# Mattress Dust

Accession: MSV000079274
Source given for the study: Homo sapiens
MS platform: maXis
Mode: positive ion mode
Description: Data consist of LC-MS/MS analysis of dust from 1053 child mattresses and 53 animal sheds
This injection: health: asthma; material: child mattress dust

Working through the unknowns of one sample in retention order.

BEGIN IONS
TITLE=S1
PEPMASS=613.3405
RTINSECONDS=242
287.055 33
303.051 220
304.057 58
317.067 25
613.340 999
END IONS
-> Composition C26H54NaO14+; not identified further. Another ion of the same compound would help confirm this.

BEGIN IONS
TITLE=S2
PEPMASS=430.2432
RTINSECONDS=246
99.042 80
102.091 187 C5H12NO+
115.039 97 C5H7O3+ (piece *C(=O)CCC(=O)OC)
123.116 96 C9H15+
124.119 52
159.066 455 C7H11O4+ (piece *CCOC(=O)CCC(=O)OC)
216.123 999 C10H18NO4+
217.126 194
242.137 101 C12H20NO4+
430.241 103 precursor
END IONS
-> Likely COC(=O)CCC(=O)OCCN1C(C)(C)CC(OC(=O)CCC(=O)OC)CC1(C)C (C21H35NO8, [M+H]+).
Chance of each structure for C21H35NO8 [M+H]+: COC(=O)CCC(=O)OCCN1C(C)(C)CC(OC(=O)CCC(=O)OC)CC1(C)C (0.78); other (0.22)

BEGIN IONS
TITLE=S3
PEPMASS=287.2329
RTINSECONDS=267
109.100 35
127.110 214 C8H15O+ (piece *C(=O)CCCCCCC)
128.115 26
184.170 999 C11H22NO+ (piece *CCCNC(=O)CCCCCCC)
185.173 142
END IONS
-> Likely carboxymethyl-dimethyl-[3-(octanoylamino)propyl]azanium, CCCCCCCC(=O)NCCC[N+](C)(C)CC(=O)[O-] (C15H30N2O3, [M+H]+).
Chance of each structure for C15H30N2O3 [M+H]+: carboxymethyl-dimethyl-[3-(octanoylamino)propyl]azanium, CCCCCCCC(=O)NCCC[N+](C)(C)CC(=O)[O-] (0.82); other (0.18)

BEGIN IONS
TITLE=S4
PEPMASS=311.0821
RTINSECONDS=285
92.048 46 C6H6N+ (piece *c1ccc(N)cc1)
108.044 512 C6H6NO+
109.045 41
127.050 76 C5H7N2O2+
141.052 68
154.060 152 C6H8N3O2+ (piece *Nc1cc(OC)nc(OC)n1)
155.068 99
156.011 345 C6H6NO2S+ (piece *S(=O)(=O)c1ccc(N)cc1)
156.077 999 C6H10N3O2+ (piece *Nc1cc(OC)nc(OC)n1)
157.013 30
157.078 76
173.058 78
174.064 27
218.021 112
230.079 42
245.102 144 C12H13N4O2+ (loss of H2O2S)
246.107 30
311.081 145 precursor
END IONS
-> Likely Sulfadimethoxine, COc1cc(NS(=O)(=O)c2ccc(N)cc2)nc(OC)n1 (C12H14N4O4S, [M+H]+).
Chance of each structure for C12H14N4O4S [M+H]+: Sulfadimethoxine, COc1cc(NS(=O)(=O)c2ccc(N)cc2)nc(OC)n1 (0.78); sulphamoprine, COc1cc(OC)nc(NS(=O)(=O)c2ccc(N)cc2)n1 (0.09); Sulfadoxine, COc1ncnc(NS(=O)(=O)c2ccc(N)cc2)c1OC (0.05); other (0.08)

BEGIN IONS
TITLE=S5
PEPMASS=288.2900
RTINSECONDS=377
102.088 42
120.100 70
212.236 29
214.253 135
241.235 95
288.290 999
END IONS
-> Composition C17H38NO2+; not identified further. A better scan would help confirm this.

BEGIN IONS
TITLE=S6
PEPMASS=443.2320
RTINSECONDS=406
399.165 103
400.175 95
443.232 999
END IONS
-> Composition C28H31N2O3+; not identified further.

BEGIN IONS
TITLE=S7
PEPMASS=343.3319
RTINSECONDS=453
255.231 232 C16H31O2+ (loss of C4H12N2)
256.234 41
282.279 999 C18H36NO+ (loss of C2H7NO)
283.281 208
326.304 90 C20H40NO2+ (loss of NH3)
343.328 28 precursor
END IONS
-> Likely formula C20H42N2O2 ([M+H]+, ion C20H43N2O2+).
Chance of each structure for C20H42N2O2 [M+H]+: N-[2-(2-hydroxyethylamino)ethyl]hexadecanamide, CCCCCCCCCCCCCCCC(=O)NCCNCCO (0.30); CCCCCCCCCCCCCCCC(=O)N(CCN)CCO (in silico) (0.09); other (0.61)

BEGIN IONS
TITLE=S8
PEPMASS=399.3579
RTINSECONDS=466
95.083 32
109.100 21
123.113 22
296.294 999 C19H38NO+
297.298 233
298.299 70
357.142 24
END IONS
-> [M+H]+ of C23H46N2O3; probably pendecamaine, CCCCCCCCCCCCCCCC(=O)NCCC[N+](C)(C)CC(=O)[O-] or a near isomer.
Chance of each structure for C23H46N2O3 [M+H]+: pendecamaine, CCCCCCCCCCCCCCCC(=O)NCCC[N+](C)(C)CC(=O)[O-] (0.80); other (0.20)

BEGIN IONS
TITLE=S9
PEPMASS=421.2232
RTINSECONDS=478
322.310 140
341.265 999 C18H38NaO4+ (loss of SO3)
342.268 282
343.273 54
END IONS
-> [M+Na]+ of C18H38O7S; probably 2-[2-(2-dodecoxyethoxy)ethoxy]ethyl hydrogen sulfate, CCCCCCCCCCCCOCCOCCOCCOS(=O)(=O)O or a near isomer.
Chance of each structure for C18H38O7S [M+Na]+: 2-[2-(2-dodecoxyethoxy)ethoxy]ethyl hydrogen sulfate, CCCCCCCCCCCCOCCOCCOCCOS(=O)(=O)O (0.73); other (0.27)

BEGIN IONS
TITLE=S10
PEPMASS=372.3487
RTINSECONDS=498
95.084 22
283.264 999 C18H35O2+ (loss of C4H11NO)
284.266 189
285.271 24
310.309 372 C20H40NO+ (loss of C2H6O2)
311.313 89
354.336 48 C22H44NO2+ (loss of H2O)
372.348 96 precursor
END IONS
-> Likely formula C22H45NO3 ([M+H]+, ion C22H46NO3+).
Chance of each structure for C22H46NO3 [M]+: 2-hexadecanoyloxyethyl-(2-hydroxyethyl)-dimethylazanium, CCCCCCCCCCCCCCCC(=O)OCC[N+](C)(C)CCO (0.11); other (0.89)

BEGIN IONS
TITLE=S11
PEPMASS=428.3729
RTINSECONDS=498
135.114 26
309.279 999 C20H37O2+
310.281 190
311.288 58
428.372 115 precursor
END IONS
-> Tentatively CCCCCCCCC=CCCCCCCCC(=O)OCC[N+](C)(CCO)CCO or a related isomer (C25H50NO4, [M]+).
Chance of each structure for C25H50NO4 [M]+: CCCCCCCCC=CCCCCCCCC(=O)OCC[N+](C)(CCO)CCO (0.59); other (0.41)

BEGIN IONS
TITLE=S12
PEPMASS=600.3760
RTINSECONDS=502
188.102 110 C7H14N3O3+
333.185 62
334.203 50
377.209 47
600.377 999 precursor
END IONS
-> Ion formula probably C32H50N5O6+.
Chance of each structure for C32H49N5O6 [M+H]+: CC(C)N1CCC2CC(=O)NCCOCCOCC(=O)N(C3CCN(C(=O)c4ccccc4)CC3)CC(=O)NCCC2C1 (0.12); CC(C)NCCC1CN2CCC1CC(=O)NCCOCCOCC(=O)N(C1CCN(C(=O)c3ccccc3)CC1)CC2=O (0.03); other (0.85)

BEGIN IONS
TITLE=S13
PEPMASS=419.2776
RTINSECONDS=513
177.116 41
277.090 28
293.136 49 C14H22NaO5+
297.280 49 C19H37O2+
298.278 37
333.168 27 C17H26NaO5+ (loss of C6H14)
419.277 999 precursor
END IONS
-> Ion formula probably C23H40NaO5+. Another ion of the same compound would help confirm this.

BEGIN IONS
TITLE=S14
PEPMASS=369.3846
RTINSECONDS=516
324.327 999 C21H42NO+ (loss of C2H7N)
325.330 190
326.331 22
369.385 194 precursor
END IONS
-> [M+H]+ of C23H48N2O; probably Stearamidopropyl dimethylamine, CCCCCCCCCCCCCCCCCC(=O)NCCCN(C)C or a near isomer. Class: Fatty Acyls.
Chance of each structure for C23H48N2O [M+H]+: Stearamidopropyl dimethylamine, CCCCCCCCCCCCCCCCCC(=O)NCCCN(C)C (0.80); other (0.20)

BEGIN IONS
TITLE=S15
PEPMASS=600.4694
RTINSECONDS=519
113.131 85 C8H17+
131.071 89 C6H11O3+
133.085 999 C6H13O3+
134.088 84
169.195 220 C12H25+
177.112 827
178.114 90
213.220 208 C14H29O+
221.138 232 C10H21O5+
257.247 199 C16H33O2+
265.166 69 C12H25O6+
301.272 216 C18H37O3+
309.184 70
327.205 127
415.254 122 C18H39O10+
583.440 313 C30H63O10+ (loss of NH3)
584.443 80
600.475 113 precursor
END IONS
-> Tentatively Polidocanol, CCCCCCCCCCCCOCCOCCOCCOCCOCCOCCOCCOCCOCCO or a related isomer (C30H62O10, [M+NH4]+). Class: Organooxygen compounds.
Chance of each structure for C30H62O10 [M+NH4]+: Polidocanol, CCCCCCCCCCCCOCCOCCOCCOCCOCCOCCOCCOCCOCCO (0.57); other (0.43)
